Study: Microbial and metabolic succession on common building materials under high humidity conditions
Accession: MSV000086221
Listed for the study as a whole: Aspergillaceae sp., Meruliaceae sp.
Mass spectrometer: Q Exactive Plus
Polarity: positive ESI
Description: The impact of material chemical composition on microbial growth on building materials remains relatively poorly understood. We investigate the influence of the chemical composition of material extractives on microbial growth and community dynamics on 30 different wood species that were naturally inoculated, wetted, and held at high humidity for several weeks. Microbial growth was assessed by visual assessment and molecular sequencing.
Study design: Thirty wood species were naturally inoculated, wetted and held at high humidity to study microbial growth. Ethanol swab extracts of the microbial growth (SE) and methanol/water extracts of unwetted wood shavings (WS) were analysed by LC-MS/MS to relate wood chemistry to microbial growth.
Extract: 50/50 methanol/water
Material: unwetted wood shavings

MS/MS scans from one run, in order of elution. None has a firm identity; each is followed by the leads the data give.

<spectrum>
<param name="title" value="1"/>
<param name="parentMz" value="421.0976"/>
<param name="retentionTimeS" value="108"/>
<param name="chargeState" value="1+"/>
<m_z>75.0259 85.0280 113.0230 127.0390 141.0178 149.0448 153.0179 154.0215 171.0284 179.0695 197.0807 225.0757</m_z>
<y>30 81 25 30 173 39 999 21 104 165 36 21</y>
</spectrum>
Formula candidates: C17H17N4O9+ (score 0.14, explains 89%). Fragments with one fitting formula: 85.0280 C4H5O2+.

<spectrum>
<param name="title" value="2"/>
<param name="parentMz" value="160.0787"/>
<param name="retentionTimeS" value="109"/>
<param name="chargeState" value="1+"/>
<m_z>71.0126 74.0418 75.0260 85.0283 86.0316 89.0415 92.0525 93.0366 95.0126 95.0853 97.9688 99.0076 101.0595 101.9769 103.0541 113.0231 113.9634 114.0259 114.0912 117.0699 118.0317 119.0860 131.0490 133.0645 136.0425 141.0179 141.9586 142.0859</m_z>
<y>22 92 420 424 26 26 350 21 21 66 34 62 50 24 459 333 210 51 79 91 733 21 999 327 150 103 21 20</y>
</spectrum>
Ion formula probably C7H14NOS+. A better scan would help confirm this. Some main peaks are unassigned, so the spectrum may be mixed.

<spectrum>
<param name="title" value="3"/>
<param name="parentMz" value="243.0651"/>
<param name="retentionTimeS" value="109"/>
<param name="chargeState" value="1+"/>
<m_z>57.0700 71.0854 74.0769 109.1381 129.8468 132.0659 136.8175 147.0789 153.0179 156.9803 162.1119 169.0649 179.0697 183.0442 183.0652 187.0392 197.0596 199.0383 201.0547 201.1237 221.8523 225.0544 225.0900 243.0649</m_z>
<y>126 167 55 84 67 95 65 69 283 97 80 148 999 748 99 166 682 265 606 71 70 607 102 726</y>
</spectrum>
The ion is C14H11O4+.
Assigned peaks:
m/z 243.0649 precursor
m/z 225.0544 C14H9O3+
m/z 201.0547 C12H9O3+
m/z 199.0383 C12H7O3+
m/z 197.0596 C13H9O2+
m/z 187.0392 C11H7O3+
m/z 183.0442 C12H7O2+
m/z 169.0649 C12H9O+
m/z 153.0179 C7H5O4+

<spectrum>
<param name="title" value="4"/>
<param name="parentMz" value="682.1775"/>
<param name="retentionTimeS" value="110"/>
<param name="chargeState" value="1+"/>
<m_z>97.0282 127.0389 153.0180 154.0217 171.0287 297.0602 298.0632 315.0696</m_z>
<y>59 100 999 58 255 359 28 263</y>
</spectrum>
Formula candidates: C33H32NO15+ (score 0.45, explains 82%). Fragments with one fitting formula: 127.0389 C6H7O3+, 97.0282 C5H5O2+.

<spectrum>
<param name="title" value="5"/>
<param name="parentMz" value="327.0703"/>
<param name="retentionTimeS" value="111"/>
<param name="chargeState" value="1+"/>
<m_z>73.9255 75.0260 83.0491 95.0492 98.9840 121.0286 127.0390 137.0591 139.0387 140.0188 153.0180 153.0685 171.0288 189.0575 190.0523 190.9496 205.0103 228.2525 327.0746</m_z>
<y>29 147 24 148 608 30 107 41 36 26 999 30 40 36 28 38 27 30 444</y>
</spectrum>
The ion is C14H15O9+.
Candidates, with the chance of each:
Theogallin, O=C(OC1CC(O)(C(=O)O)CC(O)C1O)c1cc(O)c(O)c(O)c1 as [M+H-H2O]+: 0.30
5-Galloylshikimic acid, O=C(O)C1=CC(O)C(O)C(OC(=O)c2cc(O)c(O)c(O)c2)C1 as [M+H]+: 0.18
O=C(O)C1=CC(O)C(OC(=O)c2cc(O)c(O)c(O)c2)C(O)C1 as [M+H]+: 0.06
4-O-Galloylquinic acid, O=C(OC1C(O)CC(O)(C(=O)O)CC1O)c1cc(O)c(O)c(O)c1 as [M+H-H2O]+: 0.05
O=C(OC1(C(=O)O)CC(O)C(O)C(O)C1)c1cc(O)c(O)c(O)c1 as [M+H-H2O]+: 0.04
other: 0.37
Assigned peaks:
m/z 171.0288 C7H7O5+
m/z 153.0180 C7H5O4+
m/z 137.0591 C8H9O2+
m/z 127.0390 C6H7O3+
m/z 95.0492 C6H7O+

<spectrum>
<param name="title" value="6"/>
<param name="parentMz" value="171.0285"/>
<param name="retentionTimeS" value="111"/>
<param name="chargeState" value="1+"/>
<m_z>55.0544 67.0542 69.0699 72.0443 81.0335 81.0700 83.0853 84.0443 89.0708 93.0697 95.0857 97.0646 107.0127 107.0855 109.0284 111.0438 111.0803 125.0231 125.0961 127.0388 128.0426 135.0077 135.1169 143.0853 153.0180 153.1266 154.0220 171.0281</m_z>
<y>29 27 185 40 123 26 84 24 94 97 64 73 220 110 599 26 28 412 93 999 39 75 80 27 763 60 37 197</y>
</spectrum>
[M+H]+ of C7H6O5; a weak lead is Gallic acid, O=C(O)c1cc(O)c(O)c(O)c1 or something close to it.
Candidates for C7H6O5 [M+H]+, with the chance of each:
Gallic acid, O=C(O)c1cc(O)c(O)c(O)c1: 0.24
7-oxabicyclo[4.2.0]octa-1(6),2,4-triene-4,5,8,8-tetrol, Oc1ccc2c(c1O)OC2(O)O: 0.04
other: 0.72
Assigned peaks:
m/z 171.0281 precursor
m/z 153.0180 C7H5O4+
m/z 127.0388 C6H7O3+
m/z 125.0231 C6H5O3+
m/z 109.0284 C6H5O2+
m/z 81.0335 C5H5O+

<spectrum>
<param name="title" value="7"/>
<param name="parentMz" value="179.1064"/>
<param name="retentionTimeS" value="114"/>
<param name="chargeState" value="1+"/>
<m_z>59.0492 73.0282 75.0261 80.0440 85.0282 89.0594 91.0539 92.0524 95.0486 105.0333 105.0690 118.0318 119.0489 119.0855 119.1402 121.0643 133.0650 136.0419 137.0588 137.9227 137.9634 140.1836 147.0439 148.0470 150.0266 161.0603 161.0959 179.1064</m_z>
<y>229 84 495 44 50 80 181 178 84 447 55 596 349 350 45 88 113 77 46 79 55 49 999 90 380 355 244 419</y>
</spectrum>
Ion C11H15O2+, likely [M+H]+ of C11H14O2; structure open.

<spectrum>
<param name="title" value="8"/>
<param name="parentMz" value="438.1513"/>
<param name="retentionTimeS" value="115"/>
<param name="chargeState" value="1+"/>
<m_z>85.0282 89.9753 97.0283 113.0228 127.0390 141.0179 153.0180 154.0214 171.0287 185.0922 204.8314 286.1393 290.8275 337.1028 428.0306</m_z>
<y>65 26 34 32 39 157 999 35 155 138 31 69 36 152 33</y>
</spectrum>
Formula candidates: C20H28N3O4S2+ (score 0.34, explains 84%); C19H24N3O9+ (score 0.23, explains 84%). Fragments with one fitting formula: 85.0282 C4H5O2+.

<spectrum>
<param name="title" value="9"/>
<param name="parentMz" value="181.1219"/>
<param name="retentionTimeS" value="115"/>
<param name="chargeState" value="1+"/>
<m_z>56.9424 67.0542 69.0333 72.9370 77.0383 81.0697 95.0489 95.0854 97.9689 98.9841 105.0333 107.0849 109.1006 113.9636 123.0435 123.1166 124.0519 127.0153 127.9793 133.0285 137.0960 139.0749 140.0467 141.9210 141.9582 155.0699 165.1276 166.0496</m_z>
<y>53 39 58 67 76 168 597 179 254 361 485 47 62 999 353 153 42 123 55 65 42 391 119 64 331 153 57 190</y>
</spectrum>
Ion C11H17O2+, likely [M+H]+ of C11H16O2; structure open. Some main peaks are unassigned, so the spectrum may be mixed.

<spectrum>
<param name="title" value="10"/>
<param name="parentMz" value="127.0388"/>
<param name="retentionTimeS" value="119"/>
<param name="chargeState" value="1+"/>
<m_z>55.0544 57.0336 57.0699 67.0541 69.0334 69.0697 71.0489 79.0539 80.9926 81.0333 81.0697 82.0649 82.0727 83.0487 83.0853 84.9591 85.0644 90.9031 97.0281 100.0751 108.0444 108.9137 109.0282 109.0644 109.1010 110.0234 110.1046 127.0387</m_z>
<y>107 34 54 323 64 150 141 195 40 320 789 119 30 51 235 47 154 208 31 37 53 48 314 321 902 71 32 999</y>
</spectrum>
Ion formula probably C6H7O3+. Possibly formed in the source.

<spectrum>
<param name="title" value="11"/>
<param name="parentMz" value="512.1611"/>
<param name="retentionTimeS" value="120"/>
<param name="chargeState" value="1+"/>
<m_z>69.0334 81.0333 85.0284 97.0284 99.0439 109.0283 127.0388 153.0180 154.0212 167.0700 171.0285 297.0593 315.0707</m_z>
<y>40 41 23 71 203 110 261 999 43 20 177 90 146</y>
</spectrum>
[M+NH4]+ of C19H26O15; a weak lead is 6-O-Galloylsucrose, O=C(OCC1OC(OC2(CO)OC(CO)C(O)C2O)C(O)C(O)C1O)c1cc(O)c(O)c(O)c1 or something close to it.
Candidates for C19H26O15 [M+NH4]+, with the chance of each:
6-O-Galloylsucrose, O=C(OCC1OC(OC2(CO)OC(CO)C(O)C2O)C(O)C(O)C1O)c1cc(O)c(O)c(O)c1: 0.25
6a(2)-O-Galloylsucrose, O=C(OCC1OC(CO)(OC2OC(CO)C(O)C(O)C2O)C(O)C1O)c1cc(O)c(O)c(O)c1: 0.08
other: 0.67
Assigned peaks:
m/z 315.0707 C13H15O9+
m/z 171.0285 C7H7O5+
m/z 153.0180 C7H5O4+
m/z 127.0388 C6H7O3+
m/z 109.0283 C6H5O2+
m/z 99.0439 C5H7O2+
m/z 97.0284 C5H5O2+
m/z 81.0333 C5H5O+
m/z 69.0334 C4H5O+

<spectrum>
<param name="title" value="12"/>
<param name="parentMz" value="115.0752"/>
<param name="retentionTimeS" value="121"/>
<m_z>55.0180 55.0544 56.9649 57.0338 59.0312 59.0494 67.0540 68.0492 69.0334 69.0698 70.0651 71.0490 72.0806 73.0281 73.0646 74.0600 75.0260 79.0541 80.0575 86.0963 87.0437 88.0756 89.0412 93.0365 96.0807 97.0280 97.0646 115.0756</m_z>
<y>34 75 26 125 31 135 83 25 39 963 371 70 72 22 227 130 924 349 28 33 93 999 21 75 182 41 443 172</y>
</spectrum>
Neutral losses: H2O to 97.0646, 2 H2O to 79.0541, C2H2O to 73.0646, CH2O2 to 69.0698. Fragments with one fitting formula: 97.0646 C6H9O+, 87.0437 C4H7O2+, 74.0600 C3H8NO+, 73.0646 C4H9O+, 71.0490 C4H7O+, 70.0651 C4H8N+, 69.0698 C5H9+, 67.0540 C5H7+, 59.0494 C3H7O+, 57.0338 C3H5O+, 55.0544 C4H7+.

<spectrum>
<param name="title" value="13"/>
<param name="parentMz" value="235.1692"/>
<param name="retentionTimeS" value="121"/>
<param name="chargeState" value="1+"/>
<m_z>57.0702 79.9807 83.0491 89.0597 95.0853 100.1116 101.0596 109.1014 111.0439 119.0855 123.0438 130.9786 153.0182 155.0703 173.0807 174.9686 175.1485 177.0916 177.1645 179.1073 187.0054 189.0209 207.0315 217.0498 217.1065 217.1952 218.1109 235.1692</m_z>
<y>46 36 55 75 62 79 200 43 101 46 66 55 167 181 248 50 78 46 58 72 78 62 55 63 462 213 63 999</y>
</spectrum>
Ion formula probably C15H23O2+. The call may need more than this one scan.

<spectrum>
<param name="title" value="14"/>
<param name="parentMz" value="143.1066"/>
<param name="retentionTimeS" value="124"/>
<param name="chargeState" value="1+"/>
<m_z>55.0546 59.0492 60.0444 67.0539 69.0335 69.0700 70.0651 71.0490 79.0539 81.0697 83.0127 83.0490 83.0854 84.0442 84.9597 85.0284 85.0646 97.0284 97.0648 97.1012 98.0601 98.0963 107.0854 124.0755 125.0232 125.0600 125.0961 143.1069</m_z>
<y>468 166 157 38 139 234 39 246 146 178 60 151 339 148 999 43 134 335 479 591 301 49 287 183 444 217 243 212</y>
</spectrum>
Ion C8H15O2+, likely [M+H]+ of C8H14O2; structure open.
Assigned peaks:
m/z 143.1069 precursor
m/z 125.0961 C8H13O+
m/z 107.0854 C8H11+
m/z 97.1012 C7H13+
m/z 97.0648 C6H9O+
m/z 85.0646 C5H9O+
m/z 85.0284 C4H5O2+
m/z 83.0854 C6H11+
m/z 83.0490 C5H7O+
m/z 81.0697 C6H9+
m/z 79.0539 C6H7+
m/z 71.0490 C4H7O+
m/z 69.0700 C5H9+
m/z 69.0335 C4H5O+
m/z 59.0492 C3H7O+
m/z 55.0546 C4H7+

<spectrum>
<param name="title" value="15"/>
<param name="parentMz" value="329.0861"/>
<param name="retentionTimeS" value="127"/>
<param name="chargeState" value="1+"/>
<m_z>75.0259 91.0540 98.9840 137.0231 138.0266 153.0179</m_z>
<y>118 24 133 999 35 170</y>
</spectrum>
Ion formula probably C14H17O9+.
Candidates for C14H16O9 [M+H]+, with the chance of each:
O=C(OC1CC(O)(C(=O)O)CC(O)C1O)c1ccc(O)c(O)c1 (in silico): 0.10
other: 0.90
Assigned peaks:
m/z 153.0179 C7H5O4+
m/z 137.0231 C7H5O3+

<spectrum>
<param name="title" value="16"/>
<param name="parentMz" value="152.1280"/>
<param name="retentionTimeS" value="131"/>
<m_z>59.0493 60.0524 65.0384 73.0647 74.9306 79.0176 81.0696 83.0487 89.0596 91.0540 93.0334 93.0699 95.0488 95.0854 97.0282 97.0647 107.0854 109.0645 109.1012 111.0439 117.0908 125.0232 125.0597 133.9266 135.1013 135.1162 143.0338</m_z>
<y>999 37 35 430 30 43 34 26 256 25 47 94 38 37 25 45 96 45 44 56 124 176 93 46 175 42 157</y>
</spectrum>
Ion C6H18NO3+, likely [M+NH4]+ of C6H14O3; structure open. Likely class: Organooxygen compounds. A better scan would help confirm this.
Assigned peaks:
m/z 135.1013 C6H15O3+
m/z 117.0908 C6H13O2+
m/z 89.0596 C4H9O2+
m/z 73.0647 C4H9O+
m/z 59.0493 C3H7O+

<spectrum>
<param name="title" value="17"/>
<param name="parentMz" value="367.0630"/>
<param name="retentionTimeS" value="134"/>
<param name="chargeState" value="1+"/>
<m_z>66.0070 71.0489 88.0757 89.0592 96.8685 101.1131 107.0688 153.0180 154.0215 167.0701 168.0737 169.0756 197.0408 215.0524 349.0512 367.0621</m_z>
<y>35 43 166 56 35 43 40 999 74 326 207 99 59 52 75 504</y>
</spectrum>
[M+Na]+ of C14H16O10; best candidate, uncertain: Theogallin, O=C(OC1CC(O)(C(=O)O)CC(O)C1O)c1cc(O)c(O)c(O)c1. Likely class: Organooxygen compounds.
Candidates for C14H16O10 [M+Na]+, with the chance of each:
Theogallin, O=C(OC1CC(O)(C(=O)O)CC(O)C1O)c1cc(O)c(O)c(O)c1: 0.56
4-O-Galloylquinic acid, O=C(OC1C(O)CC(O)(C(=O)O)CC1O)c1cc(O)c(O)c(O)c1: 0.11
other: 0.33
Assigned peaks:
m/z 367.0621 precursor
m/z 349.0512 C14H14NaO9+
m/z 215.0524 C7H12NaO6+
m/z 197.0408 C7H10NaO5+
m/z 167.0701 C9H11O3+
m/z 153.0180 C7H5O4+
m/z 89.0592 C4H9O2+
m/z 71.0489 C4H7O+

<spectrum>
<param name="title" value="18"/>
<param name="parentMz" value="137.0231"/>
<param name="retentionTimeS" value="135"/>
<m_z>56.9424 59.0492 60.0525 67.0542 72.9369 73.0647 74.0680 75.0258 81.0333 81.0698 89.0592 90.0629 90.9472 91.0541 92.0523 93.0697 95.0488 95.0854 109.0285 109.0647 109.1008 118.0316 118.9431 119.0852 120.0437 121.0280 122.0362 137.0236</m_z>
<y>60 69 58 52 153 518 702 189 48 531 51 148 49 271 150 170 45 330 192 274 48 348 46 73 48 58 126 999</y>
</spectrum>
Ion formula probably C7H5O3+.

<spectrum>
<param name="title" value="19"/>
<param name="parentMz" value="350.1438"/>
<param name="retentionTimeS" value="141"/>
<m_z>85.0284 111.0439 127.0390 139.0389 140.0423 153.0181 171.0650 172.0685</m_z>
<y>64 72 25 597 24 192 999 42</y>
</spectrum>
[M+NH4]+ of C14H20O9; a weak lead is COc1ccc(O)c(OC2OC(CO)C(O)C(O)C2O)c1OC or something close to it. Likely class: Organooxygen compounds.
Candidates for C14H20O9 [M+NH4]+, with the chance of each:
Koaburaside, COc1cc(OC2OC(CO)C(O)C(O)C2O)cc(OC)c1O: 0.23
Leonuriside A, COc1cc(O)cc(OC)c1OC1OC(CO)C(O)C(O)C1O: 0.10
COc1ccc(O)c(OC2OC(CO)C(O)C(O)C2O)c1OC: 0.05
other: 0.62
Assigned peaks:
m/z 171.0650 C8H11O4+
m/z 153.0181 C7H5O4+
m/z 139.0389 C7H7O3+
m/z 111.0439 C6H7O2+
m/z 85.0284 C4H5O2+
